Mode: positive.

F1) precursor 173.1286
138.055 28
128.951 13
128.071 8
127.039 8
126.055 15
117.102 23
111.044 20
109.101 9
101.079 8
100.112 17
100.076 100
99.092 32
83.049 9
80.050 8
Likely formula C8H16N2O2 ([M+H]+, ion C8H17N2O2+). Retention 0.5 min.
Assigned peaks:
- 80.050 C5H6N+ (loss of C3H11NO2)
- 83.049 C5H7O+ (loss of C3H10N2O)
- 99.092 C5H11N2+ (loss of C3H6O2)
- 100.076 C5H10NO+ (loss of C3H7NO)
- 100.112 C6H14N+ (loss of C2H3NO2)
- 117.102 C5H13N2O+ (loss of C3H4O)
- 128.071 C6H10NO2+ (loss of C2H7N)

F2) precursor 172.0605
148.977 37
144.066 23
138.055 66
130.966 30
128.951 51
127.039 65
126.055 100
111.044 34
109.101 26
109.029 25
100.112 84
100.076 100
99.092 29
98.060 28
Composition C7H10NO4+; not identified further. This scan alone may not settle the call. Retention 0.5 min.

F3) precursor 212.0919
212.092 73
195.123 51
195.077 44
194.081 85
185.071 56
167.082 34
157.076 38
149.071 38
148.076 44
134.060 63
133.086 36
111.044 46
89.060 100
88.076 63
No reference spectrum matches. Candidate ion formulas, none certain: C10H14NO4+ (score 0.88, explains 62%). The first would be C10H13NO4 as [M+H]+. If C10H14NO4+: peaks explained: 194.081 C10H12NO3+, 148.076 C9H10NO+, 134.060 C8H8NO+, 111.044 C6H7O2+, 89.060 C4H9O2+, 88.076 C4H10NO+. Neutral losses: H2O to 194.081, CH2O2 + H2O to 148.076. Retention 0.5 min.

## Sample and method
MS platform: Q Exactive
Study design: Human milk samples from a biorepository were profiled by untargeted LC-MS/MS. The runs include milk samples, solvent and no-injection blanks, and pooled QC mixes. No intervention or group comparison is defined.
Run type: blank
Method: solvent blank
Tags: Human milk, Breastmilk
